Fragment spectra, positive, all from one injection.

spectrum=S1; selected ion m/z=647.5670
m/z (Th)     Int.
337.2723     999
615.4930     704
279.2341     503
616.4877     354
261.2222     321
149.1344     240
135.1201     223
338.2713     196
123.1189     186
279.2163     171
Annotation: No confident formula. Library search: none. RT = 500 s

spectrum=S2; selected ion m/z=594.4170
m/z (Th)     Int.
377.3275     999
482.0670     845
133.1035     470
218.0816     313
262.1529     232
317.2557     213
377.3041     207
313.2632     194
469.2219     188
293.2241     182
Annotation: Tentative composition C37H56NO5+. RT = 506 s

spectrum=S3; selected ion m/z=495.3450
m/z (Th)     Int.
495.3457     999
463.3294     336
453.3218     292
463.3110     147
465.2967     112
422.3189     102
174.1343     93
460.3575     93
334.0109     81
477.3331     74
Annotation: Tentative composition C30H48NaO4+. A better scan would help confirm this. RT = 509 s

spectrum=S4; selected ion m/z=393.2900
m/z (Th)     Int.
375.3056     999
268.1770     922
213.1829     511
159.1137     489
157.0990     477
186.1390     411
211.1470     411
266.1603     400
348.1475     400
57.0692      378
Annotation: No confident formula. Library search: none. RT = 510 s

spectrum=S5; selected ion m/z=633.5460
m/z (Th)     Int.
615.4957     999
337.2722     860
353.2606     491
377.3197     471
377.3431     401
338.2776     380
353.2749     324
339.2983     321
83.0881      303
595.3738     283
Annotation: Tentative composition C40H73O5+. A better scan would help confirm this. RT = 504 s

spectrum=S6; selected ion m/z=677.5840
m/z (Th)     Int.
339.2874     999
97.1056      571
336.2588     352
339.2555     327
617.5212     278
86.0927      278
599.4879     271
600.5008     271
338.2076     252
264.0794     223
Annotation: No confident formula. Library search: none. RT = 496 s

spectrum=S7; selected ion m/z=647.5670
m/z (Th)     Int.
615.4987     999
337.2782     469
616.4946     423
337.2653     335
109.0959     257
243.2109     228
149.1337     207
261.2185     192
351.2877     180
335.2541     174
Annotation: No confident formula. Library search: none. RT = 499 s

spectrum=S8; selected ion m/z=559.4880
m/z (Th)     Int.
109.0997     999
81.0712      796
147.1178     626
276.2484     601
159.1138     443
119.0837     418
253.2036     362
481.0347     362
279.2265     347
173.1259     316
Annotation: By mass alone: 147.1178 C11H15+. No confident formula. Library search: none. RT = 503 s

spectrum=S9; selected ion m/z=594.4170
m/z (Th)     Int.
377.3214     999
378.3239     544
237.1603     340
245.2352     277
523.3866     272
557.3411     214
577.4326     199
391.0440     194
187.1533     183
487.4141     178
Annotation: Tentative composition C37H56NO5+. RT = 506 s

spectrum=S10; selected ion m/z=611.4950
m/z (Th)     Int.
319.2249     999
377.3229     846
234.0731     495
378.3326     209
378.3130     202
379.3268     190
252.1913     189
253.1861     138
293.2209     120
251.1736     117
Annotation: No confident formula. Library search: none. RT = 493 s

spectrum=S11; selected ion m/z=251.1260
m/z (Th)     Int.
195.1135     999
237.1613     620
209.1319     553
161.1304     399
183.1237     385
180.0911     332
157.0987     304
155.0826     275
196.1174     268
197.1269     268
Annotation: Tentative composition C12H20NaO4+. RT = 504 s

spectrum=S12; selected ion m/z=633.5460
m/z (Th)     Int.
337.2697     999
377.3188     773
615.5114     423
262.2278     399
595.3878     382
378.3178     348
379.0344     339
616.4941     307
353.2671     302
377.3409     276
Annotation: Tentative composition C40H73O5+. A better scan would help confirm this. RT = 504 s

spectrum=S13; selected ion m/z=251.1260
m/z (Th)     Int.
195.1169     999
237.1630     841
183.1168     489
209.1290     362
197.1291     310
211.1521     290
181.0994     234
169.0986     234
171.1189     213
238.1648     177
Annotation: No confident formula. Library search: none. RT = 505 s

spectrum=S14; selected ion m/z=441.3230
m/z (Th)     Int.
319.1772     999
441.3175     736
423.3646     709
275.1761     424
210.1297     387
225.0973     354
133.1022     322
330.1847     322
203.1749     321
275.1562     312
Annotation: No confident formula. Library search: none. RT = 508 s

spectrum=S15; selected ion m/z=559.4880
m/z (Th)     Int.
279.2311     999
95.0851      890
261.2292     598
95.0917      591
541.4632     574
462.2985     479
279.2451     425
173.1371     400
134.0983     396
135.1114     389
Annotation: By mass alone: 95.0851 C7H11+. No confident formula. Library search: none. RT = 501 s

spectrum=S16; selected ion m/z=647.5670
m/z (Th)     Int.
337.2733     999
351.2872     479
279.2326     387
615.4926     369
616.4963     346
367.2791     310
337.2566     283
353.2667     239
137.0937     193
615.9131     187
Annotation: No confident formula. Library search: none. RT = 499 s

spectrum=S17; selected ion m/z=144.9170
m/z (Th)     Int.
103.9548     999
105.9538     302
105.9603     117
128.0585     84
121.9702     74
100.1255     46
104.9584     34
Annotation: Reads as inorganic or metal-containing ion. Confidence 0.80. RT = 504 s

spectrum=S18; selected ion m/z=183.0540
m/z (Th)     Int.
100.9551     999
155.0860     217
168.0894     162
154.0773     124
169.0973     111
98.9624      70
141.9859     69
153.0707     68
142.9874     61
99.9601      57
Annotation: No confident formula. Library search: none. RT = 508 s

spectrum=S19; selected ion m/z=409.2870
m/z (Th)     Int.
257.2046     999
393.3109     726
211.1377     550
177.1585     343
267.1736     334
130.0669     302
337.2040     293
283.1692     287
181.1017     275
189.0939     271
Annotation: No confident formula. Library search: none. RT = 496 s

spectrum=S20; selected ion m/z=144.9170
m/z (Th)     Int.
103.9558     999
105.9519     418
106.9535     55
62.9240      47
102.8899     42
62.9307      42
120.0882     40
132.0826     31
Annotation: Reads as inorganic or metal-containing ion. Confidence 0.80. RT = 504 s

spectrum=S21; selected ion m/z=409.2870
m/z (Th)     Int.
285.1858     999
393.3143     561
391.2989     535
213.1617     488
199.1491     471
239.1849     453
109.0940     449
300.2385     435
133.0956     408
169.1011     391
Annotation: By mass alone: 169.1011 C13H13+. No confident formula. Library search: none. RT = 496 s

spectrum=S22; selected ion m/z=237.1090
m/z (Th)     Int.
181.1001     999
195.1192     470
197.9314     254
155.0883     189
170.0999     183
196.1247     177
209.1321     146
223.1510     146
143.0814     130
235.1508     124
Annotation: By mass alone: 143.0814 C6H11N2O2+. No confident formula. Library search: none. RT = 509 s

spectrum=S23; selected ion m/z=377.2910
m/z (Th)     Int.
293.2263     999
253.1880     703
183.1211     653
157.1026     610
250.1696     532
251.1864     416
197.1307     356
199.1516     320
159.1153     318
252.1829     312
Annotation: No confident formula. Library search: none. RT = 497 s

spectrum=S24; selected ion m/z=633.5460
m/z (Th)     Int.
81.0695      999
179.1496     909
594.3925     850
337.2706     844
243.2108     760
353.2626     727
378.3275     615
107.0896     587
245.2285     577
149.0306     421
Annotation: Tentative composition C40H73O5+. A better scan would help confirm this. RT = 503 s

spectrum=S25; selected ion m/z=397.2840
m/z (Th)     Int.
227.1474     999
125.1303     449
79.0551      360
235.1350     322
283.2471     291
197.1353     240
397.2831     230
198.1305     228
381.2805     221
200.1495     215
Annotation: By mass alone: 79.0551 C6H7+. No confident formula. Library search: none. RT = 504 s

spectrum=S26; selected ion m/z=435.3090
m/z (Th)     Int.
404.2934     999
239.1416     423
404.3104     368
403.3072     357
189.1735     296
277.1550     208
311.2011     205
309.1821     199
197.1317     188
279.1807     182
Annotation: Tentative composition C24H44NaO5+. RT = 502 s

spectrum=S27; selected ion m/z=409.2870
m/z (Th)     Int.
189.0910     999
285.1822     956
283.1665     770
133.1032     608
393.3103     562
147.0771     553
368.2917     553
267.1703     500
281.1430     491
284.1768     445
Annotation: By mass alone: 147.0771 C5H11N2O3+. No confident formula. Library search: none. RT = 497 s

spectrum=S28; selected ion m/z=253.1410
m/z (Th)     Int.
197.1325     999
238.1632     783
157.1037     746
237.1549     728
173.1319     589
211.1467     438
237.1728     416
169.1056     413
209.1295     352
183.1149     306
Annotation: No confident formula. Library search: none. RT = 509 s

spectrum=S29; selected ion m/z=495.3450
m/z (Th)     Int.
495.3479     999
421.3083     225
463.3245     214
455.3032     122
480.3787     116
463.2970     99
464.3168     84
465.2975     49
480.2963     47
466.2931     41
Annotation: Tentative composition C30H48NaO4+. RT = 508 s

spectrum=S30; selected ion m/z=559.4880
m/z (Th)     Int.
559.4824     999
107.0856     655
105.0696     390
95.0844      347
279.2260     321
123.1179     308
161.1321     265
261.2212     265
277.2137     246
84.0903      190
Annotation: By mass alone: 161.1321 C12H17+, 107.0856 C8H11+, 105.0696 C8H9+. No confident formula. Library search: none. RT = 502 s

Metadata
Organism: Lecanicillium psalliotae
MS platform: Xevo TQ MS
This injection: medium: brown rice; strain: H35
Dataset: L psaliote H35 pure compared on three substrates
Keywords: Hyperparasite fungi
